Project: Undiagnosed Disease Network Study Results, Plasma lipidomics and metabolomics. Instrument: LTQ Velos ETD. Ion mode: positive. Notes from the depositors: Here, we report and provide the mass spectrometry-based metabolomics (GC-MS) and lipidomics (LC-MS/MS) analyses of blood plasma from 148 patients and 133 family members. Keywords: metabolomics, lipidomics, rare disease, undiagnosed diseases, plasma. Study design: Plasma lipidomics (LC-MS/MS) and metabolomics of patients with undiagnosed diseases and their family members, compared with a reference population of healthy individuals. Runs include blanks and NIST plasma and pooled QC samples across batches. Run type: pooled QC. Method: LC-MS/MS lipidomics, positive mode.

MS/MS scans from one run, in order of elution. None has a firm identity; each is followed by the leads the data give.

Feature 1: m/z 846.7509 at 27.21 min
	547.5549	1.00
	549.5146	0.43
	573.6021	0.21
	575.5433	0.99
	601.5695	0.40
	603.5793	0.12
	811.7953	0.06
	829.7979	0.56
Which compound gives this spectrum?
Ion formula C53H100NO6+; adduct and structure open. This scan alone may not settle the call.

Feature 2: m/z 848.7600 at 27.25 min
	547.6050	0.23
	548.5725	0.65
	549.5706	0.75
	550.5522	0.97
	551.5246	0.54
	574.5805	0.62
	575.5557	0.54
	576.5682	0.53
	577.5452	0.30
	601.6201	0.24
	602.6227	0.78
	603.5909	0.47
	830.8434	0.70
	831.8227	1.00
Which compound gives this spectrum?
Best ion formula, uncertain: C53H100NO6+. What was isolated is the M+2 isotope of that ion.

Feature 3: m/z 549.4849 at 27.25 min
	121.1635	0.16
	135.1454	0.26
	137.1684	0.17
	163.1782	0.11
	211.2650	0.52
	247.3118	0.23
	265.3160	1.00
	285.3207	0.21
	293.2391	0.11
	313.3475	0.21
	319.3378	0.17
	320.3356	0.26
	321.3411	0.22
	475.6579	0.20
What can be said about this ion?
Ion formula C35H65O4+; adduct and structure open. This scan alone may not settle the call.

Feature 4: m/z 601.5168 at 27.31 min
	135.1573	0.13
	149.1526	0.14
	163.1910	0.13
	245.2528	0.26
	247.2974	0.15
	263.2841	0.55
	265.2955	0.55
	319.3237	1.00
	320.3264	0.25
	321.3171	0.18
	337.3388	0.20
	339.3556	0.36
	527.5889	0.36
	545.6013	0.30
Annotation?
Best ion formula, uncertain: C39H69O4+. This scan alone may not settle the call.

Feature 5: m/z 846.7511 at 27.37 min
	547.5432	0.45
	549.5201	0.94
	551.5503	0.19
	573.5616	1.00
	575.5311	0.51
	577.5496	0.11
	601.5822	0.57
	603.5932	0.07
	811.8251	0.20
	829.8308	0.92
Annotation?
Best ion formula, uncertain: C53H100NO6+.

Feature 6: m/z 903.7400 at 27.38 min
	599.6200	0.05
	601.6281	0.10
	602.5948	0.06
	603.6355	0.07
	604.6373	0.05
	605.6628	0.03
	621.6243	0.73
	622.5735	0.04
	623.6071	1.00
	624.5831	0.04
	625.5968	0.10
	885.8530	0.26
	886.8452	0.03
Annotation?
Ion formula C57H100NaO6+; adduct and structure open. This scan alone may not settle the call.

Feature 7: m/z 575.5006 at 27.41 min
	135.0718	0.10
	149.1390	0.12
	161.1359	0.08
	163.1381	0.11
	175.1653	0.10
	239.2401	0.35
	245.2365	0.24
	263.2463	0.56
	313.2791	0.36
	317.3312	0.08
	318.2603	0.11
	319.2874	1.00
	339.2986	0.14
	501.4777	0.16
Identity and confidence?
Ion formula C37H67O4+; adduct and structure open. This scan alone may not settle the call.

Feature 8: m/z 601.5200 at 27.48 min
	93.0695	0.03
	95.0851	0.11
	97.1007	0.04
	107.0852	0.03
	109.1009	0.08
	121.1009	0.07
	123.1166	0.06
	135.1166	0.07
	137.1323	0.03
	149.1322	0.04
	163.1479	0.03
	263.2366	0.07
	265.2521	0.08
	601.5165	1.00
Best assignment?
Likely formula C39H70O5 ([M+H-H2O]+, ion C39H69O4+).
Peak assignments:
93.0695 C7H9+
95.0851 C7H11+
97.1007 C7H13+
107.0852 C8H11+
109.1009 C8H13+
121.1009 C9H13+
123.1166 C9H15+
135.1166 C10H15+
137.1323 C10H17+
149.1322 C11H17+
163.1479 C12H19+
263.2366 C18H31O+
265.2521 C18H33O+
601.5165 precursor

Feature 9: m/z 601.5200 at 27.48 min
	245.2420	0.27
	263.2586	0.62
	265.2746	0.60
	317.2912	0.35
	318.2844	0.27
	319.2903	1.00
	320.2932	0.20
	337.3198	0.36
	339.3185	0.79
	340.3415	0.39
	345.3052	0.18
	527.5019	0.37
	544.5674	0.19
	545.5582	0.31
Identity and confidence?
Best ion formula, uncertain: C39H69O4+. This scan alone may not settle the call.

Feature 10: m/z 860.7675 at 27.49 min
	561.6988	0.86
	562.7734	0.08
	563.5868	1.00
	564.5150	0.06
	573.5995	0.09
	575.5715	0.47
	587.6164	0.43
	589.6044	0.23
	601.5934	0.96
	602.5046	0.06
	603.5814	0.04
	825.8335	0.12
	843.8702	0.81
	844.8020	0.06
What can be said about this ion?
Best ion formula, uncertain: C54H102NO6+.

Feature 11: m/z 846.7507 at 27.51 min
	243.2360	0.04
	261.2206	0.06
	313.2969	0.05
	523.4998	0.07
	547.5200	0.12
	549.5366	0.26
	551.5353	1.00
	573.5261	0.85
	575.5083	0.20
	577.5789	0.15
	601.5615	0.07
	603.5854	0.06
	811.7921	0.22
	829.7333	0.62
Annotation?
Ion formula C53H100NO6+; adduct and structure open. This scan alone may not settle the call.

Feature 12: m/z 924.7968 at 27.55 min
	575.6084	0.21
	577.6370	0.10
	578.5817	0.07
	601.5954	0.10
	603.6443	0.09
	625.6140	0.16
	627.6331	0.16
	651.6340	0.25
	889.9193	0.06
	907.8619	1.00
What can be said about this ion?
Best ion formula, uncertain: C59H106NO6+. Much of the strong signal is not assigned to this ion.

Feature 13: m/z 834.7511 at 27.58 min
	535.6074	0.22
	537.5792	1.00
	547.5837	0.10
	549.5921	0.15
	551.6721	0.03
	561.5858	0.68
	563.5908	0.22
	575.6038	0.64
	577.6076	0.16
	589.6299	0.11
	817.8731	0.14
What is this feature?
Ion formula C52H100NO6+; adduct and structure open. This scan alone may not settle the call.

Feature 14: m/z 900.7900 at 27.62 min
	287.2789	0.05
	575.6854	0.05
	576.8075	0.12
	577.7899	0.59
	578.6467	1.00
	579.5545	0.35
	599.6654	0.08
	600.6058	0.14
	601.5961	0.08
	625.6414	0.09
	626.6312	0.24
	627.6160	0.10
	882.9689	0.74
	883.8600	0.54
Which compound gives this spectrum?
Best ion formula, uncertain: C57H104NO6+. What was isolated is the M+2 isotope of that ion.

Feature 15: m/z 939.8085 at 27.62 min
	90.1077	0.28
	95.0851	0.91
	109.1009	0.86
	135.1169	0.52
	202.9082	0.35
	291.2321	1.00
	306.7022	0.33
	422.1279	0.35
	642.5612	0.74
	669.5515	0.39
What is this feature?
Best ion formula, uncertain: C59H107N2O6+. This ion alone may not settle the call.
Peak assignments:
95.0851 C7H11+
109.1009 C8H13+
135.1169 C10H15+
291.2321 C19H31O2+
